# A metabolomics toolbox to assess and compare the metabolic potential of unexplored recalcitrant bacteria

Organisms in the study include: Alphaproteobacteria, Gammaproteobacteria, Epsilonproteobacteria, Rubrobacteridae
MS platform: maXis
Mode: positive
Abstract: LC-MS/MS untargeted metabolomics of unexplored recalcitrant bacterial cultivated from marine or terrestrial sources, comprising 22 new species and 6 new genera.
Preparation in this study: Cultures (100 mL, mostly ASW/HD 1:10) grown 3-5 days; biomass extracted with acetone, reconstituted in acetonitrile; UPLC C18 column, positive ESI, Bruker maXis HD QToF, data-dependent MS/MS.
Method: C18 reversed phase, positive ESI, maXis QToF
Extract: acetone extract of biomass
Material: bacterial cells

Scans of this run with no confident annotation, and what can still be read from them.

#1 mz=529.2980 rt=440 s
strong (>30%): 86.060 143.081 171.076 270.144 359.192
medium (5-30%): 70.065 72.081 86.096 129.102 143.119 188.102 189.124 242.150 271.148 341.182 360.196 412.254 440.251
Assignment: C23H41N6O8+; most likely C23H40N6O8 as [M+H]+. No structure assigned. Likely class: Carboxylic acids and derivatives.
Peak assignments: 70.065 C4H8N+; 72.081 C4H10N+; 86.060 C4H8NO+; 86.096 C5H12N+; 129.102 C6H13N2O+; 143.081 C6H11N2O2+; 143.119 C7H15N2O+; 171.076 C7H11N2O3+; 189.124 C8H17N2O3+; 242.150 C11H20N3O3+; 270.144 C12H20N3O4+; 341.182 C15H25N4O5+; 359.192 C15H27N4O6+; 440.251 C20H34N5O6+ (loss of C3H7NO2)

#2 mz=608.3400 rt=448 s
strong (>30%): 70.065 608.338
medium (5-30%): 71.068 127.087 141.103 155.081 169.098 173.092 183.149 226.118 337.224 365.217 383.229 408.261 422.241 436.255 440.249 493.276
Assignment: Small ions: 173.092 C7H13N2O3+, 70.065 C4H8N+. Possible markers: 70.065 (proline immonium).

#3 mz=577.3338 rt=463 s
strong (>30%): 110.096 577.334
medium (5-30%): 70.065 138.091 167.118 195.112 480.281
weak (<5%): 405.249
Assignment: Small ions: 110.096 C7H12N+, 70.065 C4H8N+. Possible markers: 70.065 (proline immonium). Ranked ion formulas (unconfirmed): C27H49N2O11+, score 0.11.

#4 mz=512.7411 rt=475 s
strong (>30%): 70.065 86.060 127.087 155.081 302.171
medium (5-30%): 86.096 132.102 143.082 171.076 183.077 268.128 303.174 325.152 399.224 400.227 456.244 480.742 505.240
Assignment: Small ions: 171.076 C7H11N2O3+, 143.082 C6H11N2O2+, 86.096 C5H12N+, 86.060 C4H8NO+, 70.065 C4H8N+. Possible markers: 86.096 (leucine or isoleucine immonium), 70.065 (proline immonium).

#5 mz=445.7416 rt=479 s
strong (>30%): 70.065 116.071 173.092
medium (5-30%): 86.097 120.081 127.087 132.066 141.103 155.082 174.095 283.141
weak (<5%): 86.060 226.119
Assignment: Small ions: 141.103 C7H13N2O+, 132.066 C5H10NO3+, 120.081 C8H10N+, 116.071 C5H10NO2+, 86.097 C5H12N+, 70.065 C4H8N+. Possible markers: 70.065 (proline immonium).

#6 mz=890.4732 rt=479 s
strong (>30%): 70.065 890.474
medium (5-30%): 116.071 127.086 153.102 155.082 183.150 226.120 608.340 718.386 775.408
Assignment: Small ions: 116.071 C5H10NO2+, 70.065 C4H8N+. Possible markers: 70.065 (proline immonium).

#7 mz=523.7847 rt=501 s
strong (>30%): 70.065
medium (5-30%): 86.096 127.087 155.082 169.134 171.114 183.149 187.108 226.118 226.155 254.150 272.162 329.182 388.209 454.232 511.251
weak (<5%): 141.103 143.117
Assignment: Small ions: 86.096 C5H12N+, 70.065 C4H8N+. Possible markers: 70.065 (proline immonium).

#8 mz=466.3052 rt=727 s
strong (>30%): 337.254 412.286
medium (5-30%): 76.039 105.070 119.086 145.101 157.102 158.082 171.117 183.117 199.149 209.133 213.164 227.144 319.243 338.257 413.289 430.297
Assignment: Small ions: 171.117 C13H15+, 157.102 C12H13+, 145.101 C11H13+, 119.086 C9H11+, 105.070 C8H9+, 76.039 C2H6NO2+.
